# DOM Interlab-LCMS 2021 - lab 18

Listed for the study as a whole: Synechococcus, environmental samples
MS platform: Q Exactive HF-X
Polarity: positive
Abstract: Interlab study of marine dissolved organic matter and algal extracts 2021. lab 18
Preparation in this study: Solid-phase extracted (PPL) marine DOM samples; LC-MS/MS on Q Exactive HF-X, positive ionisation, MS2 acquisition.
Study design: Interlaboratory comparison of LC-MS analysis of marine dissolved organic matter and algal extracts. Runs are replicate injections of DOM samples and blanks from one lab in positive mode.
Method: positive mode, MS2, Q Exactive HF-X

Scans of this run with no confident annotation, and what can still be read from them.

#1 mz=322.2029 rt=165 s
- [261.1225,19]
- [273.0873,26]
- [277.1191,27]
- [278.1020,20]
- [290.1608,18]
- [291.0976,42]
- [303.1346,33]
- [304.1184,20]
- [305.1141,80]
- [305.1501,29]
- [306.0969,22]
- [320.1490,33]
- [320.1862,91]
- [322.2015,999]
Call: No annotation.

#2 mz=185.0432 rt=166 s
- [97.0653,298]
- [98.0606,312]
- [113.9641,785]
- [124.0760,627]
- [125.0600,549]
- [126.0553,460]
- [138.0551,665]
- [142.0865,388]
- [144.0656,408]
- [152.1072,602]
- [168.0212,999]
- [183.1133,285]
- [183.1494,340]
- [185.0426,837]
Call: Composition C6H10NaO5+; not identified further. This ion alone may not settle the call. Some main peaks are unassigned, so the spectrum may be mixed.

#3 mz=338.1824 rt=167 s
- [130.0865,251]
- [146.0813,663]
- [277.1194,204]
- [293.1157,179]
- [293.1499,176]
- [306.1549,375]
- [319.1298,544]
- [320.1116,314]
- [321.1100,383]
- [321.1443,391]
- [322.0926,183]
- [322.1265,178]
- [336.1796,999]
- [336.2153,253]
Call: Best ion formula, uncertain: C14H28NO8+. This spectrum alone may not be enough to confirm it.

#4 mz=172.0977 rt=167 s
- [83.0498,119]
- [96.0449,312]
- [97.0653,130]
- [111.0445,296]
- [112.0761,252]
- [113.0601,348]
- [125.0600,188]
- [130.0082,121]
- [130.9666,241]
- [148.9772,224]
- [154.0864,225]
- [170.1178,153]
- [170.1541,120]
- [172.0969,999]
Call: Best ion formula, uncertain: C8H14NO3+. Confidence 0.82.
Peak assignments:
172.0969 C8H14NO3+ precursor
154.0864 C8H12NO2+ (H2O lost)
125.0600 C7H9O2+ (CH5NO lost)
113.0601 C6H9O2+ (C2H5NO lost)
112.0761 C6H10NO+ (C2H4O2 lost)
111.0445 C6H7O2+ (C2H7NO lost)
97.0653 C6H9O+ (C2H5NO2 lost)
96.0449 C5H6NO+ (C3H8O2 lost)
83.0498 C5H7O+ (C3H7NO2 lost)

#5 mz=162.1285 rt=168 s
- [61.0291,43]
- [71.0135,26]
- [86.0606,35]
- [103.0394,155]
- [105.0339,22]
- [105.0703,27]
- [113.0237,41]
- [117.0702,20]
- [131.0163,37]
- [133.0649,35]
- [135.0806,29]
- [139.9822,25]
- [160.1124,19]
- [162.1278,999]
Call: Best ion formula, uncertain: C11H16N+.

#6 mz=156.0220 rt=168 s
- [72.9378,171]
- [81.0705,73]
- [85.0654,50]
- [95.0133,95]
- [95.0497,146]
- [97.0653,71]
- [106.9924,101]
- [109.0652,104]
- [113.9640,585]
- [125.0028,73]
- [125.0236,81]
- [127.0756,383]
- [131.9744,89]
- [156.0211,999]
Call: Low-mass fragments fit 95.0497 C6H7O+.

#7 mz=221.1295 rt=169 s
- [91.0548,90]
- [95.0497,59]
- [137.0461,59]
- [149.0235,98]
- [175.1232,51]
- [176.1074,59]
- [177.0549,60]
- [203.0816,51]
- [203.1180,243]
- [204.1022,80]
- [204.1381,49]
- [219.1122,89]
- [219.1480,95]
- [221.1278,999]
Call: Ion C12H17N2O2+, likely [M+H]+ of C12H16N2O2; structure open. Confidence 0.85.
Peak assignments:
221.1278 C12H17N2O2+ precursor
204.1022 C12H14NO2+ (NH3 lost)
203.1180 C12H15N2O+ (H2O lost)
176.1074 C11H14NO+ (CH3NO lost)
175.1232 C11H15N2+ (CH2O2 lost)
95.0497 C6H7O+ (C6H10N2O lost)
91.0548 C7H7+ (C5H10N2O2 lost)

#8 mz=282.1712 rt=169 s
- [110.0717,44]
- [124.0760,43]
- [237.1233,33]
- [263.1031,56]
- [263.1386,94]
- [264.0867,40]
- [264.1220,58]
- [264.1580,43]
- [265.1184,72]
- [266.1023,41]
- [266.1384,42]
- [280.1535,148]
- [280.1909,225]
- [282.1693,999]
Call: Ion C15H24NO4+, likely [M+H]+ of C15H23NO4; structure open.

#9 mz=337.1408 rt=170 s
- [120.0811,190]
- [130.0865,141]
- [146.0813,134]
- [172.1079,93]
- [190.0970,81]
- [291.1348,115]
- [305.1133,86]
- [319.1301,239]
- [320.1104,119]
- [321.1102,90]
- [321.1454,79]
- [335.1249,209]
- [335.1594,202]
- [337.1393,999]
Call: Best ion formula, uncertain: C16H21N2O6+. Confidence 0.89.
Peak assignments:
337.1393 C16H21N2O6+ precursor
321.1102 C15H17N2O6+ (CH4 lost)
319.1301 C16H19N2O5+ (H2O lost)
305.1133 C15H17N2O5+ (CH4O lost)
291.1348 C15H19N2O4+ (CH2O2 lost)
146.0813 C6H12NO3+ (C10H9NO3 lost)
130.0865 C6H12NO2+
120.0811 C8H10N+

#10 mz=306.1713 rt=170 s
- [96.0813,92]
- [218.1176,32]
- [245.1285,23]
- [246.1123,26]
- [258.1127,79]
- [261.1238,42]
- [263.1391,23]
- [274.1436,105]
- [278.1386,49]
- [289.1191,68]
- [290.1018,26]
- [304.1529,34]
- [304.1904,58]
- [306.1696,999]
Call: Ion C17H24NO4+, likely [M+H]+ of C17H23NO4; structure open. Confidence 0.77.
Peak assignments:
306.1696 C17H24NO4+ precursor
278.1386 C15H20NO4+ (C2H4 lost)
274.1436 C16H20NO3+ (CH4O lost)
258.1127 C15H16NO3+ (C2H8O lost)
246.1123 C14H16NO3+ (C3H8O lost)
218.1176 C13H16NO2+ (C4H8O2 lost)
96.0813 C6H10N+

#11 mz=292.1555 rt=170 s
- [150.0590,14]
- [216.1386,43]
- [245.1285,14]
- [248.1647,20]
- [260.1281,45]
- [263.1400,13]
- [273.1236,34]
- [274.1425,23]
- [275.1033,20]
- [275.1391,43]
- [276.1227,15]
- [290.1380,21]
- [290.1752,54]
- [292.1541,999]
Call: Losses from the precursor: CH4O to 260.1281, CO2 to 248.1647.

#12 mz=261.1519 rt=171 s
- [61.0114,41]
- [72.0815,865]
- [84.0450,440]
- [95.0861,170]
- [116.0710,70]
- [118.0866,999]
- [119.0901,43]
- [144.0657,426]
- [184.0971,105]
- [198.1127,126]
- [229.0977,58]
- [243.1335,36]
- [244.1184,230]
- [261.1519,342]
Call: Low-mass fragments fit 118.0866 C5H12NO2+, 95.0861 C7H11+.

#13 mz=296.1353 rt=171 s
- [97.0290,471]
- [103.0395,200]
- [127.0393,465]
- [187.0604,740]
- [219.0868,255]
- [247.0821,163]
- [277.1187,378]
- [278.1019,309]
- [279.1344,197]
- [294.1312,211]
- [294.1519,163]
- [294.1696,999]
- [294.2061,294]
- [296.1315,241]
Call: Low-mass fragments fit 103.0395 C4H7O3+.

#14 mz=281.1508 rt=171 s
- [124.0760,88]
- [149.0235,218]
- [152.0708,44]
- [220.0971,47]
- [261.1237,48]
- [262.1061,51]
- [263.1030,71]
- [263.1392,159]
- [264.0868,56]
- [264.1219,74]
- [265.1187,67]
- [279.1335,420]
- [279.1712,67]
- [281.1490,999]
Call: Composition C14H21N2O4+; not identified further.

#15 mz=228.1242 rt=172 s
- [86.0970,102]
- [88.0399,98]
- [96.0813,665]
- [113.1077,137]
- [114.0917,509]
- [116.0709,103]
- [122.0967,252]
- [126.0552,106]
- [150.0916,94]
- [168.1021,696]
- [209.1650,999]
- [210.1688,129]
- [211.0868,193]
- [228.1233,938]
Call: Composition C11H18NO4+; not identified further. Confidence 1.00.
Peak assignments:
228.1233 C11H18NO4+ precursor
168.1021 C9H14NO2+ (C2H4O2 lost)
150.0916 C9H12NO+ (C2H6O3 lost)
126.0552 C6H8NO2+ (C5H10O2 lost)
122.0967 C8H12N+ (C3H6O4 lost)
116.0709 C5H10NO2+ (C6H8O2 lost)
114.0917 C6H12NO+ (C5H6O3 lost)
96.0813 C6H10N+ (C5H8O4 lost)
88.0399 C3H6NO2+ (C8H12O2 lost)
86.0970 C5H12N+ (C6H6O4 lost)

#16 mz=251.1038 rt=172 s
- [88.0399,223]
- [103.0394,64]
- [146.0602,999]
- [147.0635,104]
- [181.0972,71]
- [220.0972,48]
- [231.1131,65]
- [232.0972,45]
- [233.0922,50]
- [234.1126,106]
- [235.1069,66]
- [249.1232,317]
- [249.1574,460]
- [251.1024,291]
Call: Best ion formula, uncertain: C12H15N2O4+. Confidence 0.78.
Peak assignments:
251.1024 C12H15N2O4+ precursor
233.0922 C12H13N2O3+ (H2O lost)
181.0972 C9H13N2O2+ (C3H2O2 lost)
146.0602 C9H8NO+ (C3H7NO3 lost)
103.0394 C4H7O3+ (C8H8N2O lost)
88.0399 C3H6NO2+ (C9H9NO2 lost)

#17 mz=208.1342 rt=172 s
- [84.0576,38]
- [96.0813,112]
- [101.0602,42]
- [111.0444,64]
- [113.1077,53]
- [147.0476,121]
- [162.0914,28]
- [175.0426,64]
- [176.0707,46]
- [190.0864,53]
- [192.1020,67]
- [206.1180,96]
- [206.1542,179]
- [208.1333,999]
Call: Best ion formula, uncertain: C12H18NO2+.

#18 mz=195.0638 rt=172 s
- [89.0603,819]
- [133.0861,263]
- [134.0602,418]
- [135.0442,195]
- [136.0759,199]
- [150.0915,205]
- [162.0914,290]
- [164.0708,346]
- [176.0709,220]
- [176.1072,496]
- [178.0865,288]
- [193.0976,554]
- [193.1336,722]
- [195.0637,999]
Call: Low-mass fragments fit 89.0603 C4H9O2+.

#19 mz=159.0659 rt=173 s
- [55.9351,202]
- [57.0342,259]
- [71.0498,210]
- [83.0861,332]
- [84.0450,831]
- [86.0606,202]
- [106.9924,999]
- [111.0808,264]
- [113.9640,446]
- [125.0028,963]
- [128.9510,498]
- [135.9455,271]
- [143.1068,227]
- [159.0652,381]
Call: Low-mass fragments fit 86.0606 C4H8NO+, 84.0450 C4H6NO+, 83.0861 C6H11+, 71.0498 C4H7O+, 57.0342 C3H5O+.

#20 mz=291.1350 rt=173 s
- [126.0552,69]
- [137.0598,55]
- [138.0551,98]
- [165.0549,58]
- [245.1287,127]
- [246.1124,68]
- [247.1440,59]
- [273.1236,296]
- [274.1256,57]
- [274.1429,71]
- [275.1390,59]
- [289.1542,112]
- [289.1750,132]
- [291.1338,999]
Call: Ion C15H19N2O4+, likely [M+H]+ of C15H18N2O4; structure open. Confidence 0.71.
Structure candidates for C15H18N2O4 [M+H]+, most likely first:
CC(C(=O)NC(Cc1ccc(O)cc1)C(=O)O)=C1CNC1 9%
O=C(O)C(Cc1ccc(O)cc1)NC(=O)C1CCC=CN1 (in silico) 6%
NC1C=CC(C(=O)NC(Cc2ccc(O)cc2)C(=O)O)C1 4%
2-(butanoylamino)-3-(5-hydroxy-1H-indol-3-yl)propanoic acid, CCCC(=O)NC(Cc1c[nH]c2ccc(O)cc12)C(=O)O 3%
something else 78%
Peak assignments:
291.1338 C15H19N2O4+ precursor
273.1236 C15H17N2O3+ (H2O lost)
247.1440 C14H19N2O2+ (CO2 lost)
246.1124 C14H16NO3+ (CH3NO lost)
245.1287 C14H17N2O2+ (CH2O2 lost)
165.0549 C9H9O3+ (C6H10N2O lost)
138.0551 C7H8NO2+ (C8H11NO2 lost)
137.0598 C8H9O2+ (C7H10N2O2 lost)
126.0552 C6H8NO2+ (C9H11NO2 lost)

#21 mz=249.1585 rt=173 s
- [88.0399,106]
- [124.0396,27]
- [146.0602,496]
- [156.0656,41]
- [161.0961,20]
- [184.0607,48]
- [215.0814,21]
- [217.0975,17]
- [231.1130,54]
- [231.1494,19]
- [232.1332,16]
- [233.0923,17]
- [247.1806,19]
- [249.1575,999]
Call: Composition C12H22N2NaO2+; not identified further. This ion alone may not settle the call.

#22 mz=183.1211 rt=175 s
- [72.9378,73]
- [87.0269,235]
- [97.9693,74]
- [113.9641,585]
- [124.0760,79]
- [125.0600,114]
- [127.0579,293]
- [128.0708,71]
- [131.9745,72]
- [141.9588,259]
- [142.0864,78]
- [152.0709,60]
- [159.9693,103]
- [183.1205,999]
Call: Best ion formula, uncertain: C11H19S+. This spectrum alone may not be enough to confirm it.

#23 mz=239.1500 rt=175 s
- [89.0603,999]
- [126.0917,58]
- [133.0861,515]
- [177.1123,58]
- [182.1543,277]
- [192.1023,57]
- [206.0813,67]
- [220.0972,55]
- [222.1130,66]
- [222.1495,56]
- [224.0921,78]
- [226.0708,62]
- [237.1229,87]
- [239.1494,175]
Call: Ion C10H23O6+, likely [M+H]+ of C10H22O6; structure open. Confidence 0.90.
Structure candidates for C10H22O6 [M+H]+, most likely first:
pentaethylene glycol, OCCOCCOCCOCCOCCO 43%
something else 57%
Peak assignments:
239.1494 C10H23O6+ precursor
177.1123 C8H17O4+ (C2H6O2 lost)
133.0861 C6H13O3+ (C4H10O3 lost)
89.0603 C4H9O2+ (C6H14O4 lost)

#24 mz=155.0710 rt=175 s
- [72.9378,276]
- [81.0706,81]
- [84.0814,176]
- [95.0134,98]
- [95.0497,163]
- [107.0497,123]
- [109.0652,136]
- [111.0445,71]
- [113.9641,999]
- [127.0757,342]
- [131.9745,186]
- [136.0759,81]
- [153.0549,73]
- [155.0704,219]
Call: Losses from the precursor: CO to 127.0757, CH2O2 to 109.0652, C2H4O2 to 95.0497. Low-mass fragments fit 111.0445 C6H7O2+, 109.0652 C7H9O+, 107.0497 C7H7O+, 95.0497 C6H7O+, 95.0134 C5H3O2+, 81.0706 C6H9+.

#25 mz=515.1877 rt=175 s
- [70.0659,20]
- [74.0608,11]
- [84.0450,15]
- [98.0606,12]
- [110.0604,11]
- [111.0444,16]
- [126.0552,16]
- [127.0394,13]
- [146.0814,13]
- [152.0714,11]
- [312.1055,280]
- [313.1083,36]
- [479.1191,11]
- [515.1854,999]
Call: Ion C20H32N2NaO12+, likely [M+Na]+ of C20H32N2O12; structure open. This ion alone may not settle the call. Confidence 0.81.
Peak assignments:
515.1854 C20H32N2NaO12+ precursor
312.1055 C12H19NNaO7+
146.0814 C6H12NO3+
127.0394 C6H7O3+
126.0552 C6H8NO2+
111.0444 C6H7O2+
98.0606 C5H8NO+
84.0450 C4H6NO+
70.0659 C4H8N+

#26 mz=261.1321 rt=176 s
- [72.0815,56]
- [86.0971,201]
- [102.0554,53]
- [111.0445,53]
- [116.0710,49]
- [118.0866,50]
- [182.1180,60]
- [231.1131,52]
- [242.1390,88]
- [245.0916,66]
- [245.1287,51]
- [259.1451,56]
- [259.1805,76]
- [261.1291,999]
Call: Low-mass fragments fit 118.0866 C5H12NO2+, 116.0710 C5H10NO2+, 111.0445 C6H7O2+, 102.0554 C4H8NO2+, 86.0971 C5H12N+, 72.0815 C4H10N+.

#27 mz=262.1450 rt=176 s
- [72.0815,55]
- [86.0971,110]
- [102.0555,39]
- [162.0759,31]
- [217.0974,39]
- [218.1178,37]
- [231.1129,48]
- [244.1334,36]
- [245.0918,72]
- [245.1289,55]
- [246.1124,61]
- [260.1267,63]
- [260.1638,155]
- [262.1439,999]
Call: Composition C15H20NO3+; not identified further. A better scan would help confirm this. Confidence 0.93.
Peak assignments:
262.1439 C15H20NO3+ precursor
246.1124 C14H16NO3+ (CH4 lost)
244.1334 C15H18NO2+ (H2O lost)
218.1178 C13H16NO2+ (C2H4O lost)
102.0555 C4H8NO2+ (C11H12O lost)
86.0971 C5H12N+ (C10H8O3 lost)
72.0815 C4H10N+ (C11H10O3 lost)

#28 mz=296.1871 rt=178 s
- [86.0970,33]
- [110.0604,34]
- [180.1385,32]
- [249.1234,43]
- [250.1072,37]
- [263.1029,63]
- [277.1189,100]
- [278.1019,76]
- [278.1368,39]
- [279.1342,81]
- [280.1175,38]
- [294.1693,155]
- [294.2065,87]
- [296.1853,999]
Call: Ion C16H26NO4+, likely [M+H]+ of C16H25NO4; structure open.

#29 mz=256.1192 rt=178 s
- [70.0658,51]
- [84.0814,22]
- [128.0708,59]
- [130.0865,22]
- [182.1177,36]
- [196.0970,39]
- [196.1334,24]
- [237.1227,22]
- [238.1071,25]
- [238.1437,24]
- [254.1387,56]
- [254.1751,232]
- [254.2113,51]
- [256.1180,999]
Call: Composition C12H18NO5+; not identified further. This ion alone may not settle the call.
